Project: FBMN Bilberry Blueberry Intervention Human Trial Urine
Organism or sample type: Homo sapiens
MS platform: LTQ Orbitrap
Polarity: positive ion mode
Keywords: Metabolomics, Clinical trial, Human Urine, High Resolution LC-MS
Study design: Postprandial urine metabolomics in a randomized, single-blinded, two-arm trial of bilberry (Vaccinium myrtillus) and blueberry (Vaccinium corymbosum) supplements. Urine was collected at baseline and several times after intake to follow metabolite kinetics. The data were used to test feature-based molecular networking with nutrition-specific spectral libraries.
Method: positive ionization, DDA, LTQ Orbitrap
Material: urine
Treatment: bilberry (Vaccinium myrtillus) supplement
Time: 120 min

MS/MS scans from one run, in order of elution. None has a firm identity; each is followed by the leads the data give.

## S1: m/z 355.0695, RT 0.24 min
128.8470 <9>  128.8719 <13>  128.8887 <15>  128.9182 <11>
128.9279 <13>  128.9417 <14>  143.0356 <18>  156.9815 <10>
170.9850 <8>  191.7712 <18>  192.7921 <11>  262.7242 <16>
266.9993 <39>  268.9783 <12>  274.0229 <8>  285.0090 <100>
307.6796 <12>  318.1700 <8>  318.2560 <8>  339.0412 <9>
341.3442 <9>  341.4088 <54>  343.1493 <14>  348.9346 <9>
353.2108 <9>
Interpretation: Reads as siloxane background ion. A better scan would help confirm this.

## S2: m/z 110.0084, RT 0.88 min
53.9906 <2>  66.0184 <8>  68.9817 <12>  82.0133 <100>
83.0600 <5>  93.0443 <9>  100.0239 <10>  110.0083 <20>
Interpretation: Likely magnesium adduct ion: MgC3H4NO2+.

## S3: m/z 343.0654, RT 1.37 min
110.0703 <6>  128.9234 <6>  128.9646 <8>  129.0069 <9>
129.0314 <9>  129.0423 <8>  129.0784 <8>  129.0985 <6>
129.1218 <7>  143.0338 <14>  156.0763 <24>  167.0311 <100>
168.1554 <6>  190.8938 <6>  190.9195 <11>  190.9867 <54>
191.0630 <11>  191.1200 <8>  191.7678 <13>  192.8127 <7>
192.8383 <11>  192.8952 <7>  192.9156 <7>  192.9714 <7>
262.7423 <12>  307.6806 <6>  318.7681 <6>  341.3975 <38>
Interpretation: Unassigned.

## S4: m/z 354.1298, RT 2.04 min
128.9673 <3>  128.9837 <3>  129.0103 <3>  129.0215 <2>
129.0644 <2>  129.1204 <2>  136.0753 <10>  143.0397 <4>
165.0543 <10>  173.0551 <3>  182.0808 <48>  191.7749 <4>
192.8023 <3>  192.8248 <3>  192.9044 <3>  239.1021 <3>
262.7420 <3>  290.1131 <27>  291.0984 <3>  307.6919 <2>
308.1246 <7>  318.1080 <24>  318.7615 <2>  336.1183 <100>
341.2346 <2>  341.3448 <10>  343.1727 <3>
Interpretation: Tentatively Asp-Gly-Tyr, NC(CC(=O)O)C(=O)NCC(=O)NC(Cc1ccc(O)cc1)C(=O)O or a related isomer (C15H19N3O7, [M+H]+).
Assigned peaks: 336.1183 C15H18N3O6+ loss of H2O | 318.1080 C15H16N3O5+ loss of 2 H2O | 290.1131 C14H16N3O4+ loss of CH2O2 + H2O | 182.0808 C9H12NO3+ | 165.0543 C9H9O3+ | 136.0753 C8H10NO+
Structure candidates for C15H19N3O7 [M+H]+, most likely first: Asp-Gly-Tyr, NC(CC(=O)O)C(=O)NCC(=O)NC(Cc1ccc(O)cc1)C(=O)O, p=59% | none of these, p=41%

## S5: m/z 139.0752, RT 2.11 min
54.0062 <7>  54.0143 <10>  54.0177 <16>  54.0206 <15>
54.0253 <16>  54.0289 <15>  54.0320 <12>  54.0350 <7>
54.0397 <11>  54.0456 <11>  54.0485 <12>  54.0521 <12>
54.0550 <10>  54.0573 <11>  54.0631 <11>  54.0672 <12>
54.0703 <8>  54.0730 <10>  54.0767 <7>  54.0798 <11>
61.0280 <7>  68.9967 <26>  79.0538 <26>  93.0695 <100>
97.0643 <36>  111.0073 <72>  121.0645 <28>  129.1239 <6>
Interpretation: Likely formula C8H10O2 ([M+H]+, ion C8H11O2+).
Assigned peaks: 121.0645 C8H9O+ loss of H2O | 97.0643 C6H9O+ loss of C2H2O | 93.0695 C7H9+ loss of CH2O2 | 79.0538 C6H7+ loss of C2H4O2 | 68.9967 C3HO2+ loss of C5H10 | 61.0280 C2H5O2+ loss of C6H6

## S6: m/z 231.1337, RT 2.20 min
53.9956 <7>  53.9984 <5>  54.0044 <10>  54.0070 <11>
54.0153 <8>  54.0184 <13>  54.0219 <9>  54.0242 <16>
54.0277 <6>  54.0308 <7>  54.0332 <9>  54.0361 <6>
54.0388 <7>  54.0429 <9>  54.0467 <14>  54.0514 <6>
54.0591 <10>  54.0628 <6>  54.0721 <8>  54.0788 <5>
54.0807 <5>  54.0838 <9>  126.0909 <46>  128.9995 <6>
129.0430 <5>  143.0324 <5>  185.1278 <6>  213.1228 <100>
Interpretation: Likely formula C10H18N2O4 ([M+H]+, ion C10H19N2O4+).
Assigned peaks: 213.1228 C10H17N2O3+ loss of H2O | 185.1278 C9H17N2O2+ loss of CH2O2 | 126.0909 C7H12NO+ | 54.0332 C3H4N+
Structure candidates for C10H18N2O4 [M+H]+, most likely first: N,N'-Diacetyl-lysine, CC(=O)NCCCCC(NC(C)=O)C(=O)O, p=46% | none of these, p=54%

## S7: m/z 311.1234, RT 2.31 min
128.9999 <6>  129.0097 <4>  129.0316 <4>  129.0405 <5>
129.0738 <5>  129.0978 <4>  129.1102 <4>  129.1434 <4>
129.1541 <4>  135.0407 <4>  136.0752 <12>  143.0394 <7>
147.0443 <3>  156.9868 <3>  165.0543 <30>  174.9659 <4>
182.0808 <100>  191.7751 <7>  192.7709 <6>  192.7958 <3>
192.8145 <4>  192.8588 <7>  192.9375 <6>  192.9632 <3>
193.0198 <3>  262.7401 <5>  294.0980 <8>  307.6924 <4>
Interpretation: Tentatively Glutamyltyrosine, NC(CCC(=O)NC(Cc1ccc(O)cc1)C(=O)O)C(=O)O or a related isomer (C14H18N2O6, [M+H]+).
Assigned peaks: 182.0808 C9H12NO3+ | 165.0543 C9H9O3+ | 136.0752 C8H10NO+
Structure candidates for C14H18N2O6 [M+H]+, most likely first: Glutamyltyrosine, NC(CCC(=O)NC(Cc1ccc(O)cc1)C(=O)O)C(=O)O, p=43% | alpha-Glutamyl-Tyrosine, NC(CCC(=O)O)C(=O)NC(Cc1ccc(O)cc1)C(=O)O, p=11% | none of these, p=46%

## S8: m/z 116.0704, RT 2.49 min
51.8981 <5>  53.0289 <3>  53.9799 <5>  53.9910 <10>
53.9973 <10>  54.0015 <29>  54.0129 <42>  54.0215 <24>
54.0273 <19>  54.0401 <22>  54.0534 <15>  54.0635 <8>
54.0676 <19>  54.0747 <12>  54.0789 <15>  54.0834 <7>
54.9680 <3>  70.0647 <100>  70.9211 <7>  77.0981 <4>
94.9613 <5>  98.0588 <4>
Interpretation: Tentatively Proline, O=C(O)C1CCCN1 or a related isomer (C5H9NO2, [M+H]+). Some main peaks are unassigned, so the spectrum may be mixed.

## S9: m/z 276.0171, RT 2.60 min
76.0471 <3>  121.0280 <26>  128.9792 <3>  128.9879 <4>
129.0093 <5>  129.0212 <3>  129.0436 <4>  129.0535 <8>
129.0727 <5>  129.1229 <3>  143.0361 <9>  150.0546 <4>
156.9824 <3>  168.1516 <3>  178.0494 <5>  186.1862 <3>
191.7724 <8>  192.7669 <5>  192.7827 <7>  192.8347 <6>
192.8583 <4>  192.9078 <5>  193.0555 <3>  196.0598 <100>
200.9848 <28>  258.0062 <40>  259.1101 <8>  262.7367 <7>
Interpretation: [M+H]+ of C9H9NO7S; probably 4-Hydroxyhippuric acid sulfate, O=C(O)CNC(=O)c1cccc(OS(=O)(=O)O)c1 or a near isomer. Class: Carboxylic acids and derivatives.
Assigned peaks: 258.0062 C9H8NO6S+ loss of H2O | 200.9848 C7H5O5S+ loss of C2H5NO2 | 196.0598 C9H10NO4+ loss of SO3 | 178.0494 C9H8NO3+ loss of H2O4S | 129.0535 C6H9O3+ | 121.0280 C7H5O2+
Structure candidates for C9H9NO7S [M+H]+, most likely first: 4-Hydroxyhippuric acid sulfate, O=C(O)CNC(=O)c1cccc(OS(=O)(=O)O)c1, p=46% | none of these, p=54%

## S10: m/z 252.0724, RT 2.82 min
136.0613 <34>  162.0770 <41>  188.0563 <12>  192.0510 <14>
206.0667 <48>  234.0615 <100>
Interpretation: [M+H]+ of C9H9N5O4; best candidate, uncertain: 2-(9H-purin-6-ylamino)butanedioic acid, O=C(O)CC(Nc1ncnc2[nH]cnc12)C(=O)O.
Assigned peaks: 234.0615 C9H8N5O3+ loss of H2O | 206.0667 C8H8N5O2+ loss of CH2O2 | 192.0510 C7H6N5O2+ loss of C2H4O2 | 188.0563 C8H6N5O+ loss of CH2O2 + H2O | 162.0770 C7H8N5+ loss of C2H2O4 | 136.0613 C5H6N5+
Structure candidates for C9H9N5O4 [M+H]+, most likely first: 2-(9H-purin-6-ylamino)butanedioic acid, O=C(O)CC(Nc1ncnc2[nH]cnc12)C(=O)O, p=68% | none of these, p=32%

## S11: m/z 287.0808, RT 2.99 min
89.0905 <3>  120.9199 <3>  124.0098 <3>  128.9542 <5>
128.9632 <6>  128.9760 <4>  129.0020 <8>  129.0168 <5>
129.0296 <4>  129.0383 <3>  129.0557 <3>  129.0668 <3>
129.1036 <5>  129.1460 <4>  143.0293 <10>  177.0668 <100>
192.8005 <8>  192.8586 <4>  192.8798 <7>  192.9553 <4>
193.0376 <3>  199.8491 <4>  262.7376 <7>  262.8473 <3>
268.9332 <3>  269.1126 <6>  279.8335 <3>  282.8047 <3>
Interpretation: Likely formula C9H20O6P2 ([M+H]+, ion C9H21O6P2+).
Assigned peaks: 177.0668 C7H14O3P+
Structure candidates for C9H20O6P2 [M+H]+, most likely first: CCC1(COP(C)(=O)OC)COP(C)(=O)OC1, p=38% | none of these, p=62%

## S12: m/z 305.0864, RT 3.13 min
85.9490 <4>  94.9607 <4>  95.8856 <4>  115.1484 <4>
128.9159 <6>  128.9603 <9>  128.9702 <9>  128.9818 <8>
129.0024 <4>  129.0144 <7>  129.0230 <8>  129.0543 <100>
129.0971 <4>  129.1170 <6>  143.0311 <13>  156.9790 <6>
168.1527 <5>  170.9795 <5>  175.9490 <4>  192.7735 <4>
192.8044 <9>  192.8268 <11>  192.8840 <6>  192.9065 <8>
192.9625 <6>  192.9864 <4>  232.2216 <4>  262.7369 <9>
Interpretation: Tentative composition C12H17O9+.
Assigned peaks: 129.0543 C6H9O3+ | 129.0024 CH5O7+ | 128.9818 C4HO5+

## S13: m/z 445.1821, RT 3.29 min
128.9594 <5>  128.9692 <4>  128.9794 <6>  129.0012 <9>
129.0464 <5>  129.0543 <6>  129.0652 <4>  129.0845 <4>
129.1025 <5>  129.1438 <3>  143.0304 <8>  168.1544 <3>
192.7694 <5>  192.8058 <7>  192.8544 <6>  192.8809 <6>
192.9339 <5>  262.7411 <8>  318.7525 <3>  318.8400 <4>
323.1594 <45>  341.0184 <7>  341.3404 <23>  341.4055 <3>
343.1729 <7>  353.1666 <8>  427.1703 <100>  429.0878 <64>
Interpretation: Tentative composition C22H30NaO8+.

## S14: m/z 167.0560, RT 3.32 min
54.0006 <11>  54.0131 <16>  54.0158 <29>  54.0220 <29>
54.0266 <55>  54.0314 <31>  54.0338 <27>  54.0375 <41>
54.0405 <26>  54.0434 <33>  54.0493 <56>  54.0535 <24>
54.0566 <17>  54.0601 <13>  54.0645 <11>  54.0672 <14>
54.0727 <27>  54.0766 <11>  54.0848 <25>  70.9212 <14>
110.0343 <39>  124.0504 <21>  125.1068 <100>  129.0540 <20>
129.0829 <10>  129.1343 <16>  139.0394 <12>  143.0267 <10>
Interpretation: Tentative composition C6H7N4O2+. This spectrum alone may not be enough to confirm it. Some main peaks are unassigned, so the spectrum may be mixed.

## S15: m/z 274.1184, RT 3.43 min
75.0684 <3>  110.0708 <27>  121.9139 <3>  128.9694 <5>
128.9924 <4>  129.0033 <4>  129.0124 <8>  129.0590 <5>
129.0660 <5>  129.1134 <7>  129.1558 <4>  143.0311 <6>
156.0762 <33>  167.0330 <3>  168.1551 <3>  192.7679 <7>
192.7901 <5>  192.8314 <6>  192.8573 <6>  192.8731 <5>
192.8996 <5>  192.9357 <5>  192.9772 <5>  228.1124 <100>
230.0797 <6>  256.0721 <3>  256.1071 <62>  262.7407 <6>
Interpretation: Tentatively O=C(Cc1ccccc1)NC(Cc1cnc[nH]1)C(=O)O or a related isomer (C14H15N3O3, [M+H]+).
Assigned peaks: 256.1071 C14H14N3O2+ loss of H2O | 230.0797 C13H12NO3+ loss of CH4N2 | 228.1124 C13H14N3O+ loss of CH2O2 | 156.0762 C6H10N3O2+ | 129.0660 C5H9N2O2+ | 110.0708 C5H8N3+
Structure candidates for C14H15N3O3 [M+H]+, most likely first: O=C(Cc1ccccc1)NC(Cc1cnc[nH]1)C(=O)O, p=14% | none of these, p=86%

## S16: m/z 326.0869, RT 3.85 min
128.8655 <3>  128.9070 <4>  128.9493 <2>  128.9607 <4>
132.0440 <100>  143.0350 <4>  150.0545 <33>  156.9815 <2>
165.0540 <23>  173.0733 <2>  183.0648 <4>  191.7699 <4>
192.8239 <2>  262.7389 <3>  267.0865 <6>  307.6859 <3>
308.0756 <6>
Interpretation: Likely formula C14H15NO8 ([M+H]+, ion C14H16NO8+).
Assigned peaks: 308.0756 C14H14NO7+ loss of H2O | 267.0865 C13H15O6+ loss of CHNO2 | 165.0540 C9H9O3+ | 150.0545 C8H8NO2+ | 132.0440 C8H6NO+
Structure candidates for C14H15NO8 [M+H]+, most likely first: Dihyroxy-1H-indole glucuronide I, O=C(O)C1OC(Oc2cc3[nH]ccc3cc2O)C(O)C(O)C1O, p=7% | O=C1Nc2ccccc2C1OC1OC(C(=O)O)C(O)C(O)C1O (in silico), p=3% | none of these, p=90%

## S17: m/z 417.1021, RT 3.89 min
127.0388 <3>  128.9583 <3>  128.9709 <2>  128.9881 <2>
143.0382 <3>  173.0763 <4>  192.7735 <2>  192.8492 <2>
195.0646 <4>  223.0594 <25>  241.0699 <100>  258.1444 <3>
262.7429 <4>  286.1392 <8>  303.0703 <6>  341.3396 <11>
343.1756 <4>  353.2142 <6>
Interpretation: Tentative composition C17H21O12+. A better scan would help confirm this.
Assigned peaks: 303.0703 C12H15O9+ | 241.0699 C11H13O6+ | 223.0594 C11H11O5+

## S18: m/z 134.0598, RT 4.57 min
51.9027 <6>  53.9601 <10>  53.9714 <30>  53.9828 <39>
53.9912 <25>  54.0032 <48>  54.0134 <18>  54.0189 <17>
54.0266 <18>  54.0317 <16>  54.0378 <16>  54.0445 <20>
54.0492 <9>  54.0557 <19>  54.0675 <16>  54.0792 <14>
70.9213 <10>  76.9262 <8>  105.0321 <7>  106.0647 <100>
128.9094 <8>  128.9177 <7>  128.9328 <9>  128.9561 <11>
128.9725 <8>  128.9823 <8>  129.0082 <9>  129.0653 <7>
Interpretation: The ion is C8H8NO+. Some main peaks are unassigned, so the spectrum may be mixed.

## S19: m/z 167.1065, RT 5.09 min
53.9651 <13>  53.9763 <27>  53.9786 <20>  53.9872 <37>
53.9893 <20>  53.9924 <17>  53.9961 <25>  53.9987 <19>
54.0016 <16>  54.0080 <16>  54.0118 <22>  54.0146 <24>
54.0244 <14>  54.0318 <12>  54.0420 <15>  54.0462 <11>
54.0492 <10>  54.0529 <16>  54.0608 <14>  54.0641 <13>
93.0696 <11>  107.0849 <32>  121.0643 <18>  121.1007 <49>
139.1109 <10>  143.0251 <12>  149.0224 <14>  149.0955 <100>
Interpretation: Likely formula C10H14O2 ([M+H]+, ion C10H15O2+). Some main peaks are unassigned, so the spectrum may be mixed.
